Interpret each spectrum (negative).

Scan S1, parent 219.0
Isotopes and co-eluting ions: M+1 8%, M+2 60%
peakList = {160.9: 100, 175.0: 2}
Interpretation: The ion is C8H5Cl2O3-. This scan alone may not settle the call. Elutes at 23.0 min. Collision energy 35.

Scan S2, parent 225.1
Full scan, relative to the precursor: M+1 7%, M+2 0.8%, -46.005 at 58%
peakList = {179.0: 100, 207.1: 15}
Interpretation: Ion formula probably C7H13O8-. This ion alone may not settle the call. Elutes at 23.0 min. Collision energy 35.

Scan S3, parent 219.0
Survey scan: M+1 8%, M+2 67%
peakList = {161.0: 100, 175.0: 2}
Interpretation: Ion formula probably C8H5Cl2O3-. Elutes at 23.0 min. Collision energy 35.

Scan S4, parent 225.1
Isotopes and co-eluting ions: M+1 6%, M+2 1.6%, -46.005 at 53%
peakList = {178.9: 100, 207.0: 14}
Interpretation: Ion formula probably C7H13O8-. This scan alone may not settle the call. Elutes at 23.1 min. Collision energy 35.

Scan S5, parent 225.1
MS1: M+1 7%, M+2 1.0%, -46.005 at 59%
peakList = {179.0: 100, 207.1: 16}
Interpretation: Ion formula probably C7H13O8-. This scan alone may not settle the call. Elutes at 23.0 min. Collision energy 35.

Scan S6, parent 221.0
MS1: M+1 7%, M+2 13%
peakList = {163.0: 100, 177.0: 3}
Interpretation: The ion is C8H5Cl2O3-. The selected precursor is its M+2 isotope peak. Elutes at 23.0 min. Collision energy 35.

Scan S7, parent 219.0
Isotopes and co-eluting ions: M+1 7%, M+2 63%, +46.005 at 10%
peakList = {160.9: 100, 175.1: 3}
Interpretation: The ion is C8H5Cl2O3-. This scan alone may not settle the call. Elutes at 23.1 min. Collision energy 35.

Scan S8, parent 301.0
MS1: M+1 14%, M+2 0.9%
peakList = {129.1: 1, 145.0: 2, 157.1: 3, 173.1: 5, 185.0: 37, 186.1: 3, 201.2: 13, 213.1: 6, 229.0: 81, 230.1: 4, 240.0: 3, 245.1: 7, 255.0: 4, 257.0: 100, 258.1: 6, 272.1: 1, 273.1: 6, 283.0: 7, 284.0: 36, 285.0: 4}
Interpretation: Ion formula probably C14H5O8-. This scan alone may not settle the call. Elutes at 23.1 min. Collision energy 35.

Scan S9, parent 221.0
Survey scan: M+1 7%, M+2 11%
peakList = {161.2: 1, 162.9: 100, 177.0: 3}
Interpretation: Ion formula probably C8H5Cl2O3-. The selected precursor is its M+2 isotope peak. Elutes at 22.9 min. Collision energy 35.

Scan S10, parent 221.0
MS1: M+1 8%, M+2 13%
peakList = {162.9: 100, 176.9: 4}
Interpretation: Ion formula probably C8H5Cl2O3-. The selected precursor is its M+2 isotope peak. Elutes at 23.0 min. Collision energy 35.

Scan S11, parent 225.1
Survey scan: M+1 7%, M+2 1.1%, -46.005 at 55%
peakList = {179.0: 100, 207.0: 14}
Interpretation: Ion formula probably C7H13O8-. This scan alone may not settle the call. Elutes at 23.1 min. Collision energy 35.

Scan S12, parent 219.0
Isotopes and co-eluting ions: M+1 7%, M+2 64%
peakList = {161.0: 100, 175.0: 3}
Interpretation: Ion formula probably C8H5Cl2O3-. This scan alone may not settle the call. Elutes at 23.1 min. Collision energy 35.

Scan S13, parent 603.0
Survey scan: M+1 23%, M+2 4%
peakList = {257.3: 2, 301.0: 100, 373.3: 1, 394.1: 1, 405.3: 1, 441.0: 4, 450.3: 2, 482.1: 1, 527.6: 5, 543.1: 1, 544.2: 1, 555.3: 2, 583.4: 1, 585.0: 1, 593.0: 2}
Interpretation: Likely Ellagic acid, O=c1oc2c(O)c(O)cc3c(=O)oc4c(O)c(O)cc1c4c23 or a close isomer (C14H6O8, [2M-H]-). This ion alone may not settle the call. Estimated probability 0.88. Elutes at 23.1 min. Collision energy 35.

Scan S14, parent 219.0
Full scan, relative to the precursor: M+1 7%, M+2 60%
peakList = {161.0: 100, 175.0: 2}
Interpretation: [M-H]- of C8H6Cl2O3; best candidate, uncertain: 2,4-Dichlorophenoxyacetic acid, O=C(O)COc1ccc(Cl)cc1Cl. Elutes at 23.1 min. Collision energy 35.

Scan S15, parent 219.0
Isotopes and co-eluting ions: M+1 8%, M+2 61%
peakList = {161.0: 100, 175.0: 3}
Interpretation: The ion is C8H5Cl2O3-. This scan alone may not settle the call. Elutes at 23.0 min. Collision energy 35.

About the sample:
Listed for the study as a whole: Jatropha curcas, blank sample
Instrument: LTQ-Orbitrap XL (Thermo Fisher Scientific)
This injection: dev stage: stage 4; tissue: fruit; organism: Jatropha curcas; isolate: KDRI2022_SE15_JC0004
Data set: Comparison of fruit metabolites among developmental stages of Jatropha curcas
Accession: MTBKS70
